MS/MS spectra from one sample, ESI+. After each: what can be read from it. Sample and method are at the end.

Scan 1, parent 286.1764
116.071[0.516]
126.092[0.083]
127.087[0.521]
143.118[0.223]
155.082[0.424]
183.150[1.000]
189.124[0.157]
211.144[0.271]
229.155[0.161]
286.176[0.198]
Ion C13H24N3O4+, likely [M+H]+ of C13H23N3O4; structure open. A better scan would help confirm this. Confidence 0.88. Retention time: 87 s.
Peak assignments: 116.071 = C5H10NO2+ loss of C8H14N2O2; 126.092 = C7H12NO+ loss of C6H12N2O3; 127.087 = C6H11N2O+ loss of C7H13NO3; 143.118 = C7H15N2O+ loss of C6H9NO3; 155.082 = C7H11N2O2+ loss of C6H13NO2; 183.150 = C10H19N2O+ loss of C3H5NO3; 189.124 = C8H17N2O3+ loss of C5H7NO; 211.144 = C11H19N2O2+ loss of C2H5NO2; 229.155 = C11H21N2O3+ loss of C2H3NO; 286.176 = C13H24N3O4+ (precursor)
Possible structures for C13H23N3O4 [M+H]+ (probability): Gly-Pro-Ile, CCC(C)C(NC(=O)C1CCCN1C(=O)CN)C(=O)O (0.07); Gly-Pro-Leu, CC(C)CC(NC(=O)C1CCCN1C(=O)CN)C(=O)O (0.03); none of these (0.90)

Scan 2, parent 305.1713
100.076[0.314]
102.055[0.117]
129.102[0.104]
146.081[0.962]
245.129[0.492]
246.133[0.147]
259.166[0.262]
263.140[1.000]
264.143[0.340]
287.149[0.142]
Tentative composition C13H25N2O6+. A better scan would help confirm this. Retention time: 75 s.

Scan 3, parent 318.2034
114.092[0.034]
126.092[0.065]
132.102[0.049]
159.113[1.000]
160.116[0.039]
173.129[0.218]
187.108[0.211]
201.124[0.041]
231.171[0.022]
Ion C14H28N3O5+, likely [M+H]+ of C14H27N3O5; structure open. Likely class: Carboxylic acids and derivatives. Confidence 1.00. Retention time: 120 s.
Peak assignments: 126.092 = C7H12NO+ loss of C7H16N2O4; 132.102 = C6H14NO2+ loss of C8H14N2O3; 159.113 = C7H15N2O2+ loss of C7H13NO3; 173.129 = C8H17N2O2+ loss of C6H11NO3; 187.108 = C8H15N2O3+ loss of C6H13NO2; 201.124 = C9H17N2O3+ loss of C5H11NO2
Possible structures for C14H27N3O5 [M+H]+ (probability): Ser-Val-Leu, CC(C)CC(NC(=O)C(NC(=O)C(N)CO)C(C)C)C(=O)O (0.25); Ser-Val-Ile, CCC(C)C(NC(=O)C(NC(=O)C(N)CO)C(C)C)C(=O)O (0.12); none of these (0.63)

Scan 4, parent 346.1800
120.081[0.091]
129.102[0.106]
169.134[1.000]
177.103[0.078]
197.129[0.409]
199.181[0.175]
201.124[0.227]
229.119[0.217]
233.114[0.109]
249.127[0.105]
Ion C15H28N3O4S+, likely [M+H]+ of C15H27N3O4S; structure open. Likely class: Carboxylic acids and derivatives. Confidence 0.81. Retention time: 74 s.
Peak assignments: 169.134 = C9H17N2O+ loss of C6H11NO3S; 177.103 = C10H13N2O+ loss of C5H15NO3S; 197.129 = C10H17N2O2+ loss of C5H11NO2S; 199.181 = C11H23N2O+ loss of C4H5NO3S; 201.124 = C9H17N2O3+ loss of C6H11NOS; 229.119 = C10H17N2O4+ loss of C5H11NS; 249.127 = C10H21N2O3S+ loss of C5H7NO
Possible structures for C15H27N3O4S [M+H]+ (probability): Pro-Val-Met, CSCCC(NC(=O)C(NC(=O)C1CCCN1)C(C)C)C(=O)O (0.29); none of these (0.71)

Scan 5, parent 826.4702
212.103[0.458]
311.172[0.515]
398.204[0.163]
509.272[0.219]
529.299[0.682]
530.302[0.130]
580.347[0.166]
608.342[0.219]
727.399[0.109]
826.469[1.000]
No confident match or formula. Retention time: 181 s.

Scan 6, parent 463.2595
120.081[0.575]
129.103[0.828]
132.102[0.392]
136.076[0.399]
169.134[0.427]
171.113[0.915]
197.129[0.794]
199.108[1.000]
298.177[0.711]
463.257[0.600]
Small ions: 171.113 C8H15N2O2+, 169.134 C9H17N2O+, 132.102 C6H14NO2+. Ranked ion formulas (unconfirmed): C20H39N4O6S+ (score 0.30, explains 100%). Retention time: 159 s.

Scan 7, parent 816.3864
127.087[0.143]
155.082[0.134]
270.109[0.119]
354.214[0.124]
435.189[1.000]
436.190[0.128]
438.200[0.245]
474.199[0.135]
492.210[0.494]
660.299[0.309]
Small ions: 155.082 C7H11N2O2+, 127.087 C6H11N2O+. Retention time: 161 s.

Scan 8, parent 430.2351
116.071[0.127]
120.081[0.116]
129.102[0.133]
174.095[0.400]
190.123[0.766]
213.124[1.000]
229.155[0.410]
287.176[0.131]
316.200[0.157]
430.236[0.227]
Small ions: 116.071 C5H10NO2+. Retention time: 167 s.

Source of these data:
Organism: Chryseobacterium sp. YR221
Acquired on: Q Exactive
Extract: methanol-water (1:1)
Strain: Chryseobacterium sp. YR221
Method: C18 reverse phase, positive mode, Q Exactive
Material: culture supernatant
Medium: R2A
Dataset: Populus trees 153 microbial isolates
